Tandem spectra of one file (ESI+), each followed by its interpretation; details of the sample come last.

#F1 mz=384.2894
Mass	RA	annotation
81.071	86	C6H9+
95.086	111	C7H11+
101.061	69	C5H9O2+
116.981	66
146.096	146	C10H12N+
174.127	105	C12H16N+
232.133	141	C14H18NO2+
273.707	76
284.237	72
384.290	1000	C25H38NO2+ (precursor)
-> Tentative composition C25H38NO2+. Confidence 0.80. tR 5.4 min.
Chance of each structure: CC(=O)OC1CCC2(C)C(CCC3C2CCC24CCC(C#N)CC2CCC34)C1 as [M+H]+: 0.16 | CC=C(C)C(=O)OC1CCC2(C)C(CCC3C4CCC(C#N)C4(C)CCC32)C1 as [M+H]+ (in silico): 0.04 | Ophiobolin G, CC(C)=CC=CC(C)C1CCC2(C)CC3C(C)=CC(=O)C3C(C=O)=CCC12 as [M+NH4]+: 0.03 | none of these: 0.77

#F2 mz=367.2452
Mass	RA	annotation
85.029	88	C4H5O2+
89.015	36
123.044	138	C7H7O2+
149.060	107	C9H9O2+
163.075	160	C10H11O2+
292.318	44
295.191	47
331.227	149
341.820	39
367.245	1000	C19H36NaO5+ (precursor)
-> Tentative composition C19H36NaO5+. This ion alone may not settle the call. Confidence 0.82. tR 5.4 min.

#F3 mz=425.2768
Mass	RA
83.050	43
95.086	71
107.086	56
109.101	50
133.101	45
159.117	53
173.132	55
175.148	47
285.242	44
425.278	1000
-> By mass alone: 173.132 C13H17+, 159.117 C12H15+, 133.101 C10H13+, 109.101 C8H13+, 107.086 C8H11+, 95.086 C7H11+, 83.050 C5H7O+. tR 5.5 min.

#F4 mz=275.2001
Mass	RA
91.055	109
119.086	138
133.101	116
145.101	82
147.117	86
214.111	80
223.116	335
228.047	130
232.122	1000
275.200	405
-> The ion is C18H27O2+. tR 5.5 min.

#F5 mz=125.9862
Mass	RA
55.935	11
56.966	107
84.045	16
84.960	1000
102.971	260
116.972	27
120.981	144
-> Reads as calcium adduct ion (CaC3H4NO2+). Confidence 0.65. tR 5.5 min.

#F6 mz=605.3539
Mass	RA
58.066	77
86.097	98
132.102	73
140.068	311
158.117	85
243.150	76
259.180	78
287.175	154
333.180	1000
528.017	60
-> By mass alone: 132.102 C6H14NO2+, 86.097 C5H12N+. tR 5.5 min.

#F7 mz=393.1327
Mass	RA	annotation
85.029	204	C4H5O2+
107.049	140	C7H7O+
147.044	127	C9H7O2+
167.034	200	C8H7O4+
179.034	888	C9H7O4+
197.044	792	C9H9O5+
287.091	727	C16H15O5+
299.091	1000	C17H15O5+ (C6H6O lost)
300.093	109
335.303	108
-> Tentatively methylphelligrin A, COc1cc2c(c(O)c1Cc1ccccc1O)C(=O)CC(c1ccc(O)cc1)O2 or a related isomer (C23H20O6, [M+H]+). Likely class: Diarylheptanoids. Confidence 0.52. tR 5.6 min.
Chance of each structure for C23H20O6 [M+H]+: COc1cc(O)c(Cc2ccccc2O)c(O)c1C(=O)C=Cc1ccc(O)cc1: 0.17 | methylphelligrin A, COc1cc2c(c(O)c1Cc1ccccc1O)C(=O)CC(c1ccc(O)cc1)O2: 0.14 | Methylphelligrin B, COc1cc(O)c2c(c1Cc1ccccc1O)OC(c1ccc(O)cc1)CC2=O: 0.11 | COc1cc(O)c(Cc2ccccc2O)c2c1C(=O)CC(c1ccc(O)cc1)O2 (in silico): 0.10 | none of these: 0.48

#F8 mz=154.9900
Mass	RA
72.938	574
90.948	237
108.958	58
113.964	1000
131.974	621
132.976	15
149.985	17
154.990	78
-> Likely inorganic or metal-containing ion. Confidence 0.80. tR 5.6 min.

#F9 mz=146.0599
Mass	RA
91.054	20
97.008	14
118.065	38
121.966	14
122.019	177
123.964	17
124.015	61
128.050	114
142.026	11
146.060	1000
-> The ion is C9H8NO+. tR 5.6 min.

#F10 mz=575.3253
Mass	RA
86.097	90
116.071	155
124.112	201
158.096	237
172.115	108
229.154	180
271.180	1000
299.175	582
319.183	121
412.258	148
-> By mass alone: 158.096 C11H12N+, 124.112 C8H14N+, 116.071 C5H10NO2+, 86.097 C5H12N+. tR 5.6 min.

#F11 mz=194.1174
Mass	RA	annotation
58.066	115	C3H8N+
84.960	21
95.049	61	C6H7O+ (C5H9NO lost)
107.050	28	C7H7O+ (C4H9NO lost)
116.968	23
135.044	540	C8H7O2+ (C3H9N lost)
136.047	21
149.059	27	C9H9O2+ (C2H7N lost)
167.070	113
194.117	1000	C11H16NO2+ (precursor)
-> Tentatively (4-carboxyphenyl)methyl-trimethylazanium, C[N+](C)(C)Cc1ccc(C(=O)O)cc1 (C11H16NO2, [M]+). Confidence 0.55. tR 5.6 min.
Chance of each structure for C11H16NO2 [M]+: (4-carboxyphenyl)methyl-trimethylazanium, C[N+](C)(C)Cc1ccc(C(=O)O)cc1: 0.55 | (3-carboxyphenyl)methyl-trimethylazanium, C[N+](C)(C)Cc1cccc(C(=O)O)c1: 0.06 | none of these: 0.39

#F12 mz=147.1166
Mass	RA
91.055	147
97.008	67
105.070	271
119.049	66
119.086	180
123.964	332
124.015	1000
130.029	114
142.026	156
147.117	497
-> Tentative composition C11H15+. Much of the strong signal is not assigned to this ion. tR 5.7 min.

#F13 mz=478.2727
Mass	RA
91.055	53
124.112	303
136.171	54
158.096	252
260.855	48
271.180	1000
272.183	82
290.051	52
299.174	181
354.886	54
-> By mass alone: 158.096 C11H12N+, 124.112 C8H14N+, 91.055 C7H7+. tR 5.7 min.

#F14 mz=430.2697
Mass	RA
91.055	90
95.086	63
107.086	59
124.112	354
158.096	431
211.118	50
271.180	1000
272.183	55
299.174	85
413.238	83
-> Tentative formulas, best first: C24H36N3O4+ (65% of fragment height). The first would be C24H35N3O4 as [M+H]+. Under C24H36N3O4+: assigned ions: 271.180 C17H23N2O+, 158.096 C11H12N+, 124.112 C8H14N+, 107.086 C8H11+, 95.086 C7H11+, 91.055 C7H7+. tR 5.7 min.

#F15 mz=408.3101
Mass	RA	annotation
84.081	90
95.086	99	C7H11+
107.086	82	C8H11+
121.101	83	C9H13+
213.163	103	C16H21+
319.241	83	C24H31+ (H11NO4 lost)
337.252	508	C24H33O+ (H9NO3 lost)
355.263	1000	C24H35O2+ (2 H2O + NH3 lost)
356.267	120
373.273	382	C24H37O3+ (H2O + NH3 lost)
-> Tentatively 7alpha-hydroxy-3-oxo-5beta-cholan-24-oate, CC(CCC(=O)O)C1CCC2C3C(O)CC4CC(=O)CCC4(C)C3CCC12C or a related isomer (C24H38O4, [M+NH4]+). Confidence 0.67. tR 5.8 min.
Chance of each structure for C24H38O4 [M+NH4]+: Apocholic acid, CC(CCC(=O)O)C1CCC2=C3CCC4CC(O)CCC4(C)C3CC(O)C21C: 0.30 | 7alpha-hydroxy-3-oxo-5beta-cholan-24-oate, CC(CCC(=O)O)C1CCC2C3C(O)CC4CC(=O)CCC4(C)C3CCC12C: 0.12 | none of these: 0.58

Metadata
Species: Rattus norvegicus
MS platform: Q Exactive
Study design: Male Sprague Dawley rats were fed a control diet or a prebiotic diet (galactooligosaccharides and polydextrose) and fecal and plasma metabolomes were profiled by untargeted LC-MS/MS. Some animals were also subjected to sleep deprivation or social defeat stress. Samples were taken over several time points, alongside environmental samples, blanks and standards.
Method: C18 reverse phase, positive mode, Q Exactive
Latitude and longitude as deposited: 42.06 N, 87.67 W
Extract: methanol-water methanol-water (1:1)
Time: time point 1
Strain: Sprague Dawley
Treatment: control diet
Material: feces
Project: ONR Primary - Stool and Plasma
Keywords: ONR, GNPS, Metabolomics, Rat, Feces, Blood
